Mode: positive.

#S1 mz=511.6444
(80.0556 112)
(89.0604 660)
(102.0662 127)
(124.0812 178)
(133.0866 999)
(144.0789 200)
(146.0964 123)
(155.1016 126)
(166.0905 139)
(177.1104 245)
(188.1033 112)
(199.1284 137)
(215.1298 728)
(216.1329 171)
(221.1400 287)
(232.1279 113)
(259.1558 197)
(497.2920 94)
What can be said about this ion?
Fragments with one fitting formula: 146.0964 C10H12N+, 89.0604 C4H9O2+. No formula scored well. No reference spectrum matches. Observed at 227 s.

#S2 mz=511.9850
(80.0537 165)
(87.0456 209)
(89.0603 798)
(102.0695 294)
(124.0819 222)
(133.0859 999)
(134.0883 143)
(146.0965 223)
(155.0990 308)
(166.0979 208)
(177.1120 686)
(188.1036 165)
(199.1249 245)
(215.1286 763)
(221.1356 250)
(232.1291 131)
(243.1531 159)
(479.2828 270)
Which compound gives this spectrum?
Fragments with one fitting formula: 146.0965 C10H12N+, 89.0603 C4H9O2+. No formula scored well. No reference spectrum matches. Observed at 228 s.

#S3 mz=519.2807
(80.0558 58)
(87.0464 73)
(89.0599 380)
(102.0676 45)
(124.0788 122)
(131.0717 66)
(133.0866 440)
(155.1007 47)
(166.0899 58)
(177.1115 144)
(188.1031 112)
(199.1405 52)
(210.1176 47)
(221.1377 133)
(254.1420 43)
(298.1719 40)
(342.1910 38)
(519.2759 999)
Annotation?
C25H43O11+; most likely C25H42O11 as [M+H]+. No structure assigned. This scan alone may not settle the call. Observed at 228 s.
Chance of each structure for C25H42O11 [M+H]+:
- O=Cc1ccc(OCCOCCOCCOCCOCCOCCOCCOCCOCCO)cc1 (17%)
- none of these (83%)
Assigned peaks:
- 89.0599 C4H9O2+
- 221.1377 C10H21O5+
- 519.2759 C25H43O11+ (precursor)

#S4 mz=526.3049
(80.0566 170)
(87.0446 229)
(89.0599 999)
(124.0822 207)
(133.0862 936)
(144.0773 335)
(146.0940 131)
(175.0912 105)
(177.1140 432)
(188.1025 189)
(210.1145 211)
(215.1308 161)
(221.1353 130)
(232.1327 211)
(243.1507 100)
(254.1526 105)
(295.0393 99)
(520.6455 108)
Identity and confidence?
Fragments with one fitting formula: 89.0599 C4H9O2+, 87.0446 C4H7O2+. No formula scored well. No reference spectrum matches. Observed at 228 s.

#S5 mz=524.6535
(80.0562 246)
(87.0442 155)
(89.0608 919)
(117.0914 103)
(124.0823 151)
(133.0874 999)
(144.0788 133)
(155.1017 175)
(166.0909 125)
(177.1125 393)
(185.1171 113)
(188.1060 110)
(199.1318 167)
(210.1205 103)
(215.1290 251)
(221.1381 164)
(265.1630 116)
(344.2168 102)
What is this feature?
Fragments with one fitting formula: 117.0914 C6H13O2+, 87.0442 C4H7O2+. No formula scored well. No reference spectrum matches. Observed at 228 s.

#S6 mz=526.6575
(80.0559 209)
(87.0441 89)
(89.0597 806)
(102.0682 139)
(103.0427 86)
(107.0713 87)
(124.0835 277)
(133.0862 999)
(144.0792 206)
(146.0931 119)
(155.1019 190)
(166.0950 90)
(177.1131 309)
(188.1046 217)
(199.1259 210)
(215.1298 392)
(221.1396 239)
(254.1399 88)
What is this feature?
Fragments with one fitting formula: 89.0597 C4H9O2+, 87.0441 C4H7O2+. No formula scored well. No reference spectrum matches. Observed at 229 s.

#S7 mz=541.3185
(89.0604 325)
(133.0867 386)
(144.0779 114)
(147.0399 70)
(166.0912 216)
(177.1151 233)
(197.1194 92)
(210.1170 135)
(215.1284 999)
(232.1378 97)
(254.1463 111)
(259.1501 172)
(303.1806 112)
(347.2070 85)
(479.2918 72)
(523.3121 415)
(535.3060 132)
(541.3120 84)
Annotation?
C25H49O12+; most likely C25H48O12 as [M+H]+. No structure assigned. This scan alone may not settle the call. Observed at 229 s.
Chance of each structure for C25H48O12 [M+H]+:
- O=C(O)CCCCCCCC(=O)OCCOCCOCCOCCOCCOCCOCCOCCO (in silico) (14%)
- none of these (86%)
Assigned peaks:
- 89.0604 C4H9O2+
- 215.1284 C11H19O4+
- 303.1806 C15H27O6+
- 347.2070 C17H31O7+
- 523.3121 C25H47O11+

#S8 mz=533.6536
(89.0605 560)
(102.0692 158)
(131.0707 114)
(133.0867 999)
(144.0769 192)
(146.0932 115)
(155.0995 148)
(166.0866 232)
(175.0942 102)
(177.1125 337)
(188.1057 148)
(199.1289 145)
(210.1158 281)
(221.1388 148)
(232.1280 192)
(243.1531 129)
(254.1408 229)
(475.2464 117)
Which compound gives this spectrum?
Fragments with one fitting formula: 131.0707 C6H11O3+, 89.0605 C4H9O2+. No formula scored well. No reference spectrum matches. Observed at 229 s.

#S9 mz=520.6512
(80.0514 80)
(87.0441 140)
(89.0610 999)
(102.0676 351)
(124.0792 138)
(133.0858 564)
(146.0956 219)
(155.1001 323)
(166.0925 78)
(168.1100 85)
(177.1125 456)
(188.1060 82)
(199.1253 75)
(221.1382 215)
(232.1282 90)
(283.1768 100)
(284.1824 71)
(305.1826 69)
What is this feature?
Fragments with one fitting formula: 146.0956 C10H12N+, 87.0441 C4H7O2+. No formula scored well. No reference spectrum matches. Observed at 230 s.

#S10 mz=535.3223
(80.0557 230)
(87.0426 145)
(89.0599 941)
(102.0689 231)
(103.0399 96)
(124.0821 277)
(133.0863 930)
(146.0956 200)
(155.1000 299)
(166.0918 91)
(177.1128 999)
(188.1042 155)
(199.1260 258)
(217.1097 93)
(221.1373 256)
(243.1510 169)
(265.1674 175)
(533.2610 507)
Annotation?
Fragments with one fitting formula: 146.0956 C10H12N+, 89.0599 C4H9O2+. No formula scored well. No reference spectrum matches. Observed at 230 s.

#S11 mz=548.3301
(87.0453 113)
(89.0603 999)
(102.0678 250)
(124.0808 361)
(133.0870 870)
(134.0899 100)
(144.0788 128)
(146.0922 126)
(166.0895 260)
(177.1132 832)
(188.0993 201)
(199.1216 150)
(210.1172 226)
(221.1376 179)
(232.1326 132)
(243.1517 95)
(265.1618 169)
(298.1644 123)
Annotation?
Ion formula probably C23H50NO13+. This scan alone may not settle the call. Observed at 231 s.

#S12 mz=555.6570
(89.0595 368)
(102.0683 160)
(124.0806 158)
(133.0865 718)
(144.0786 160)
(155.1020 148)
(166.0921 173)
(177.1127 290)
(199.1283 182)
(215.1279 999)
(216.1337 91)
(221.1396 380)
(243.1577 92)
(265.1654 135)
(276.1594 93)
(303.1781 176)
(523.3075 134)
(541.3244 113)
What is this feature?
Fragments with one fitting formula: 89.0595 C4H9O2+. No formula scored well. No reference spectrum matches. Observed at 231 s.

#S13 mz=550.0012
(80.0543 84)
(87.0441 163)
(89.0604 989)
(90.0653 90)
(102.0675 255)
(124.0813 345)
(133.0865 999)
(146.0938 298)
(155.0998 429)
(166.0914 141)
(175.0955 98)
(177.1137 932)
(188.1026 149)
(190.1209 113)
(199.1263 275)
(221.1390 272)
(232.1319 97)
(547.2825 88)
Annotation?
Fragments with one fitting formula: 89.0604 C4H9O2+, 87.0441 C4H7O2+. No formula scored well. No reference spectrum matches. Observed at 231 s.

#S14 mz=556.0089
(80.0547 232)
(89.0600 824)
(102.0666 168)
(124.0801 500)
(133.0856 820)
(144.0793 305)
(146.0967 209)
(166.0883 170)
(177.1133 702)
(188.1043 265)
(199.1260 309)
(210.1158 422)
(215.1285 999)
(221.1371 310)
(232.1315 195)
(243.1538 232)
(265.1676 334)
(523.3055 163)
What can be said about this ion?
Fragments with one fitting formula: 146.0967 C10H12N+, 89.0600 C4H9O2+. No formula scored well. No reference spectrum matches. Observed at 231 s.

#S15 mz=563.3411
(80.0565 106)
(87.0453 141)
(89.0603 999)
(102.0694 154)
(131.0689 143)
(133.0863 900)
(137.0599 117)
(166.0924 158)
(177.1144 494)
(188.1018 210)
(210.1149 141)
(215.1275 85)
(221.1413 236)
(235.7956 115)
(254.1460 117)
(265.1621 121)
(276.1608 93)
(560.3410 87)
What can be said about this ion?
Fragments with one fitting formula: 89.0603 C4H9O2+. No formula scored well. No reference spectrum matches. Observed at 231 s.

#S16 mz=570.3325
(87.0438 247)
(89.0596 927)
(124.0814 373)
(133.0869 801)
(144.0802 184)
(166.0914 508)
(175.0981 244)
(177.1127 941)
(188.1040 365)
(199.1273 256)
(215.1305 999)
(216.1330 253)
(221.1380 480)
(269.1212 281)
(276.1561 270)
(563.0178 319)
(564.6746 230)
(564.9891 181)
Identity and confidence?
Fragments with one fitting formula: 144.0802 C10H10N+, 89.0596 C4H9O2+, 87.0438 C4H7O2+. No formula scored well. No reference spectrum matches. Observed at 232 s.

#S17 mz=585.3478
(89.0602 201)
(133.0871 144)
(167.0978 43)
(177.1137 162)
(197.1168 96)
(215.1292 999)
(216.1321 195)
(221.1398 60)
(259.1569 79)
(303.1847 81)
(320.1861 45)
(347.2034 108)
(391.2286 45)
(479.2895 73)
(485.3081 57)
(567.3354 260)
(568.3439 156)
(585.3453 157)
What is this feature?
Ion formula probably C27H53O13+. This scan alone may not settle the call. Observed at 232 s.

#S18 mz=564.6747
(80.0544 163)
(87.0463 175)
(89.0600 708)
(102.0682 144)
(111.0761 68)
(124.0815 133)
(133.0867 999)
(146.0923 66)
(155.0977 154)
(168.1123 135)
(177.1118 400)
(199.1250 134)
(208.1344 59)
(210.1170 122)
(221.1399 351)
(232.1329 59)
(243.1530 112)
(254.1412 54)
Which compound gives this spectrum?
Fragments with one fitting formula: 168.1123 C8H14N3O+, 89.0600 C4H9O2+. No formula scored well. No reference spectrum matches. Observed at 232 s.

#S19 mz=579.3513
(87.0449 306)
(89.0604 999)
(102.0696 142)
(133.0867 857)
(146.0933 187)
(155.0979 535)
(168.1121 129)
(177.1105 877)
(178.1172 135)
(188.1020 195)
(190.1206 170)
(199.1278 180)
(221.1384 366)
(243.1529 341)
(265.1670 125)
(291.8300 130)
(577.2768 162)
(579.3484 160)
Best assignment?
Ion formula probably C32H51O9+. This scan alone may not settle the call. Observed at 234 s.

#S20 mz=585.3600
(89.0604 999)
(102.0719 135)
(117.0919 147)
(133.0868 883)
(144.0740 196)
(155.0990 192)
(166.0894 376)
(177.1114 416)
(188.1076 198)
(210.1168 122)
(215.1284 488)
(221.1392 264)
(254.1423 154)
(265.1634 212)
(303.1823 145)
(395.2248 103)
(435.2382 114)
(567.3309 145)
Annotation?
Fragments with one fitting formula: 89.0604 C4H9O2+. No formula scored well. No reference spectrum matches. Observed at 234 s.

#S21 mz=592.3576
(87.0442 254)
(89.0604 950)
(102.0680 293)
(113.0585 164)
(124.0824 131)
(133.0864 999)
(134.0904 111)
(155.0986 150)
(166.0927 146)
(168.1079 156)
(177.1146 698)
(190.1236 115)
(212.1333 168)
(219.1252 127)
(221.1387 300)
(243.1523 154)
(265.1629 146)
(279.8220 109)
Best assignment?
Fragments with one fitting formula: 89.0604 C4H9O2+, 87.0442 C4H7O2+. No formula scored well. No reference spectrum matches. Observed at 234 s.

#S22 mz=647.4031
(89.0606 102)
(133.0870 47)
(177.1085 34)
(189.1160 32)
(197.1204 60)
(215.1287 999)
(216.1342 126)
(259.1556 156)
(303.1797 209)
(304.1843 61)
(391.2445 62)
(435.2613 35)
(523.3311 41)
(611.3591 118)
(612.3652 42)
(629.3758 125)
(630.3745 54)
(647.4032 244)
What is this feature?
Formula candidates: C34H55N4O8+ 0.11. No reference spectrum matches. Observed at 235 s.

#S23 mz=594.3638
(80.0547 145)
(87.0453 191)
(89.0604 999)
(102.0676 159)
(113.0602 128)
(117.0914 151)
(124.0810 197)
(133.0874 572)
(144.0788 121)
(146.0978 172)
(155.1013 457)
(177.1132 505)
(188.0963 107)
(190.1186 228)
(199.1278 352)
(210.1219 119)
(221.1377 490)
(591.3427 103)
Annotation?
Fragments with one fitting formula: 117.0914 C6H13O2+, 113.0602 C6H9O2+, 89.0604 C4H9O2+. No formula scored well. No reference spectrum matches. Observed at 235 s.

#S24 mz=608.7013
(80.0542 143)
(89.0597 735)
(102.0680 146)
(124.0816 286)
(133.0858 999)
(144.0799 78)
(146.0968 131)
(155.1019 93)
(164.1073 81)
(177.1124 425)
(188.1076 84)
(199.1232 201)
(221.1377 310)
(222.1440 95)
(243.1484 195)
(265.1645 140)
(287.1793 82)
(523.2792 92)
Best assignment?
Fragments with one fitting formula: 164.1073 C10H14NO+, 146.0968 C10H12N+, 144.0799 C10H10N+, 89.0597 C4H9O2+. No formula scored well. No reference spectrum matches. Observed at 236 s.

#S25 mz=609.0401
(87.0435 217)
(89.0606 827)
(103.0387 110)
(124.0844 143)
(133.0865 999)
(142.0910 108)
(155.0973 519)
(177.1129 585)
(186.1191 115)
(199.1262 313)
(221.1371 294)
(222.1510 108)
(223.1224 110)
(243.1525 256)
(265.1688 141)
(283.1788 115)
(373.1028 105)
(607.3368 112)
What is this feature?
Fragments with one fitting formula: 103.0387 C4H7O3+, 87.0435 C4H7O2+. No formula scored well. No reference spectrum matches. Observed at 237 s.

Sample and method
Source: Homo sapiens
Mass spectrometer: maXis
Study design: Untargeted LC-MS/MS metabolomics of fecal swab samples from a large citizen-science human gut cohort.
Material: feces
Clinical group: healthy
Extract: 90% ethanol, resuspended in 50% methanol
Dataset: AmericanGut3K dataset
Repository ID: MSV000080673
